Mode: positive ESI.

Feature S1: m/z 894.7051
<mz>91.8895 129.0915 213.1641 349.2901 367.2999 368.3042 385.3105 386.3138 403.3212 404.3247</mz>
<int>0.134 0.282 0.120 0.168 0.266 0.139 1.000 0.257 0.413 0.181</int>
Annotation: Tentatively CC(O)C(O)CCC(C)C1CCC2C3C(O)CC4CC(O)CCC4(C)C3CC(O)C12C or a related isomer (C26H46O5, [2M+NH4]+). Class: Steroids and steroid derivatives. Another ion of the same compound would help confirm this. Confidence 0.51. RT 250 s.
Peak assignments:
129.0915 = C7H13O2+
213.1641 = C16H21+
349.2901 = C26H37+
367.2999 = C26H39O+
385.3105 = C26H41O2+
403.3212 = C26H43O3+

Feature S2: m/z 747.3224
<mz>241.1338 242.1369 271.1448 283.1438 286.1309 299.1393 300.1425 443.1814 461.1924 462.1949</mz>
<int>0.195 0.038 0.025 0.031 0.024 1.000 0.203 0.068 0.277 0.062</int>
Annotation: Tentatively C=CC1=C(C)C(=Cc2[nH]c(Cc3[nH]c(C=C4NC(=O)C(C)=C4C=C)c(C)c3CCC(=O)OCC3OC(O)C(O)C(O)C3O)c(CCC(=O)O)c2C)NC1=O or a related isomer (C39H46N4O11, [M+H]+). Confidence 0.52. RT 271 s.
Peak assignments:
241.1338 = C15H17N2O+
299.1393 = C17H19N2O3+
443.1814 = C23H27N2O7+
461.1924 = C23H29N2O8+
Candidates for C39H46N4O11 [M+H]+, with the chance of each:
C=CC1=C(C)C(=Cc2[nH]c(Cc3[nH]c(C=C4NC(=O)C(C)=C4C=C)c(C)c3CCC(=O)OCC3OC(O)C(O)C(O)C3O)c(CCC(=O)O)c2C)NC1=O, p=0.08
C=CC1=C(C)C(=Cc2[nH]c(Cc3[nH]c(C=C4NC(=O)C(C)=C4C=C)c(C)c3CCC(=O)O)c(CCC(=O)OC3OC(CO)C(O)C(O)C3O)c2C)NC1=O, p=0.08
C=CC1=C(C)C(=Cc2[nH]c(Cc3[nH]c(C=C4NC(=O)C(C)=C4C=C)c(C)c3CCC(=O)O)c(CCC(=O)OC3C(O)OC(CO)C(O)C3O)c2C)NC1=O (in silico), p=0.03
none of these, p=0.81

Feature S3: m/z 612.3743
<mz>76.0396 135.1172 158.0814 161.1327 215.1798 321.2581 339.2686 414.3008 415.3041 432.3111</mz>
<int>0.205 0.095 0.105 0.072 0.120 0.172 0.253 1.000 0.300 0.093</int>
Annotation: Tentatively CC(CCC(=O)NCC(=O)O)C1CCC2C3CCC4CC(OC5OC(CO)C(O)C(O)C5O)CCC4(C)C3CC(O)C12C or a related isomer (C32H53NO10, [M+H]+). Class: Steroids and steroid derivatives. Confidence 0.51. RT 236 s.
Peak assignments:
76.0396 = C2H6NO2+
135.1172 = C10H15+
158.0814 = C7H12NO3+
161.1327 = C12H17+
215.1798 = C16H23+
321.2581 = C24H33+
339.2686 = C24H35O+
414.3008 = C26H40NO3+
432.3111 = C26H42NO4+
Candidates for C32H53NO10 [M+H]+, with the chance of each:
CC(CCC(=O)NCC(=O)O)C1CCC2C3CCC4CC(OC5OC(CO)C(O)C(O)C5O)CCC4(C)C3CC(O)C12C, p=0.33
none of these, p=0.67

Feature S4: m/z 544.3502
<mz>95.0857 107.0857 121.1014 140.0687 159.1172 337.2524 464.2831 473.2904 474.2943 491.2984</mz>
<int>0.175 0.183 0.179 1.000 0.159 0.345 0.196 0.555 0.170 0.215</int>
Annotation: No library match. Formula: undetermined. Low-mass fragments fit 159.1172 C12H15+, 121.1014 C9H13+, 107.0857 C8H11+, 95.0857 C7H11+. RT 240 s.

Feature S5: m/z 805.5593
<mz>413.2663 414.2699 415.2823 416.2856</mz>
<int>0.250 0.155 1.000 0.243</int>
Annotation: Ion formula probably C48H78NaO8+. Class: Steroids and steroid derivatives. Confidence 0.64. RT 277 s.
Peak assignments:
413.2663 = C24H38NaO4+
415.2823 = C24H40NaO4+
Candidates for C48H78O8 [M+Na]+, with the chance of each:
CC(CCC(=O)OC1CCC2(C)C(C1)CC(O)C1C2CC(O)C2(C)C(C(C)CCC(=O)O)CCC12)C1CCC2C3CCC4CC(O)CCC4(C)C3CC(O)C12C, p=0.13
CC(CCC(=O)OC1CCC2(C)C(C1)CC(O)C1C2CC(O)C2(C)C(C(C)CCC(=O)O)CCC12)C1CCC2C3C(O)CC4CC(O)CCC4(C)C3CCC12C, p=0.11
none of these, p=0.76

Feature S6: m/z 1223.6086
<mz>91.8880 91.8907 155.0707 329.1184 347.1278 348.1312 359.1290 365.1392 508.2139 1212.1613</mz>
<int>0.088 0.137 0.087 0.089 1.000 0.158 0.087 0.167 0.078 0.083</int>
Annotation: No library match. Formula: undetermined. Low-mass fragments fit 155.0707 C8H11O3+. RT 271 s.

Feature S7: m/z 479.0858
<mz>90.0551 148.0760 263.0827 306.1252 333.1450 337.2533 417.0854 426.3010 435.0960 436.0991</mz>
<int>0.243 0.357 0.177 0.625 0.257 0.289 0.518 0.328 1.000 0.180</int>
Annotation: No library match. Formula: undetermined. Neutral losses: CO2 to 435.0960. Low-mass fragments fit 90.0551 C3H8NO2+. RT 239 s.

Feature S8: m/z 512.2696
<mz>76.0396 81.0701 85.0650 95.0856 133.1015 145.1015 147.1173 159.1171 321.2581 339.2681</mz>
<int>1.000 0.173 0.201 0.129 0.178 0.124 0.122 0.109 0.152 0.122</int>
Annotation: Likely formula C26H41NO7S ([M+H]+, ion C26H42NO7S+). Class: Steroids and steroid derivatives. Confidence 0.72. RT 242 s.
Peak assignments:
76.0396 = C2H6NO2+
81.0701 = C6H9+
85.0650 = C5H9O+
95.0856 = C7H11+
133.1015 = C10H13+
145.1015 = C11H13+
147.1173 = C11H15+
159.1171 = C12H15+
321.2581 = C24H33+
339.2681 = C24H35O+
Candidates, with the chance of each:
CC(CCC(=O)NCC(=O)O)C1CCC2C3CC=C4CC(OS(=O)(=O)O)CCC4(C)C3CCC12C as [M+H]+, p=0.27
CC(CCC(=O)NCC(=O)O)C1CCC2C3C(O)CC4CC(OS(=O)(=O)O)CCC4(C)C3CCC12C as [M+H-H2O]+, p=0.05
none of these, p=0.68

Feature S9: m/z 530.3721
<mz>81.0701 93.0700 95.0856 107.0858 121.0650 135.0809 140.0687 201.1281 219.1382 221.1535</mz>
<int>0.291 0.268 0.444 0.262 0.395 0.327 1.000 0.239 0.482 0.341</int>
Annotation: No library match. Formula: undetermined. Low-mass fragments fit 135.0809 C9H11O+, 121.0650 C8H9O+, 107.0858 C8H11+, 95.0856 C7H11+, 93.0700 C7H9+, 81.0701 C6H9+. RT 282 s.

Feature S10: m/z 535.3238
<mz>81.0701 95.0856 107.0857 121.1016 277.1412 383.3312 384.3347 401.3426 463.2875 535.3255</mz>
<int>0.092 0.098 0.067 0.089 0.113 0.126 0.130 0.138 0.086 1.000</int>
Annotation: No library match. Formula: undetermined. Low-mass fragments fit 121.1016 C9H13+, 107.0857 C8H11+, 95.0856 C7H11+, 81.0701 C6H9+. RT 277 s.

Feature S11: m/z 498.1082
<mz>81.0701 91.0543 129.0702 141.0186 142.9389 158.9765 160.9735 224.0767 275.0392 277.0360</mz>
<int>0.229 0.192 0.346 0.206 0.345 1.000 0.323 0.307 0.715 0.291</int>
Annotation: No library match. Formula: undetermined. Low-mass fragments fit 141.0186 C6H5O4+, 129.0702 C10H9+, 91.0543 C7H7+, 81.0701 C6H9+. RT 274 s.

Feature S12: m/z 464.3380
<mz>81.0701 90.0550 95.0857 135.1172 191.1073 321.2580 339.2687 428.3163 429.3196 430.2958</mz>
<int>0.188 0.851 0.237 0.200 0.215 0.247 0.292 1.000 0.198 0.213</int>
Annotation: Likely Ala-DCA, CC(NC(=O)CCC(C)C1CCC2C3CCC4CC(O)CCC4(C)C3CC(O)C12C)C(=O)O or a close isomer (C27H45NO5, [M+H]+). Class: Steroids and steroid derivatives. Confidence 0.85. RT 267 s.
Peak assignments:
81.0701 = C6H9+
90.0550 = C3H8NO2+
95.0857 = C7H11+
135.1172 = C10H15+
191.1073 = C12H15O2+
321.2580 = C24H33+
339.2687 = C24H35O+
428.3163 = C27H42NO3+
430.2958 = C26H40NO4+

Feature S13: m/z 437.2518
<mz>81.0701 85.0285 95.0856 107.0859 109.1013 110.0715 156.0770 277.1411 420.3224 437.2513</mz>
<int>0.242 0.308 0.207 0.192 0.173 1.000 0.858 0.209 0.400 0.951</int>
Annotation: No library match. Formula: undetermined. Low-mass fragments fit 156.0770 C6H10N3O2+, 110.0715 C5H8N3+, 109.1013 C8H13+, 107.0859 C8H11+, 95.0856 C7H11+, 85.0285 C4H5O2+, 81.0701 C6H9+. RT 263 s.

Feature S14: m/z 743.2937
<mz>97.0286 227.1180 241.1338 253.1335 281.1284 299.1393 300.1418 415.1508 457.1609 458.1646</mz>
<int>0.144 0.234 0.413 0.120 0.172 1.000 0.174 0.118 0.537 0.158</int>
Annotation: Ion formula probably C39H43N4O11+. Class: Tetrapyrroles and derivatives. Confidence 0.77. RT 272 s.
Peak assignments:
97.0286 = C5H5O2+
227.1180 = C14H15N2O+
241.1338 = C15H17N2O+
253.1335 = C16H17N2O+
281.1284 = C17H17N2O2+
299.1393 = C17H19N2O3+
415.1508 = C21H23N2O7+
457.1609 = C23H25N2O8+

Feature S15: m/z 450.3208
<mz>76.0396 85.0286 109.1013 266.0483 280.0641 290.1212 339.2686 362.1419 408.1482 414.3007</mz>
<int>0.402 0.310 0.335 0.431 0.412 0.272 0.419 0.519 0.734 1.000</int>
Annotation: Likely formula C26H43NO5 ([M+H]+, ion C26H44NO5+). Class: Steroids and steroid derivatives. Confidence 0.88. RT 271 s.
Peak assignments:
76.0396 = C2H6NO2+
85.0286 = C4H5O2+
109.1013 = C8H13+
339.2686 = C24H35O+
414.3007 = C26H40NO3+
Candidates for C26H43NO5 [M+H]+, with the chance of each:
glycodeoxycholic acid, CC(CCC(=O)NCC(=O)O)C1CCC2C3CCC4CC(O)CCC4(C)C3CC(O)C12C, p=0.30
CC(CCC(=O)NCC(=O)O)C1CCC2C3C(O)CC4C(O)CCCC4(C)C3CCC12C, p=0.04
none of these, p=0.66

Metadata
Source: Homo sapiens
Instrument: Q Exactive
Study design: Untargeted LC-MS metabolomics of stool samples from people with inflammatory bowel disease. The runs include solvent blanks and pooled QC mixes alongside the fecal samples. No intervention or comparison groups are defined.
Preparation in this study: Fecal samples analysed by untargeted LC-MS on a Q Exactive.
Material: feces
Clinical group: inflammatory bowel disease
Dataset: IBD Stool Samples Metabolomics
Tags: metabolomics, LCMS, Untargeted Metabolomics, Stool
